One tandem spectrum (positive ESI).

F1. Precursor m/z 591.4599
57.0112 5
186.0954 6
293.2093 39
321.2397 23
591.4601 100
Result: Tentative composition C34H64NaO6+. Retention 8.1 min.
Ranked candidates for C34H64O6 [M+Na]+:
  4,7-di(nonanoyloxy)heptyl nonanoate, CCCCCCCCC(=O)OCCCC(CCCOC(=O)CCCCCCCC)OC(=O)CCCCCCCC 0.22
  something else 0.78
Assigned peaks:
  591.4601 = C34H64NaO6+ precursor
  321.2397 = C18H34NaO3+
  293.2093 = C16H30NaO3+

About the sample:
Species: Rattus norvegicus
Acquired on: Q Exactive
Extract: 50% MeOH
Setting: site NY
Method: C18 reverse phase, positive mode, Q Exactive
Material: cecum
Data set: CMI - SEED - Cecum Metabolomics
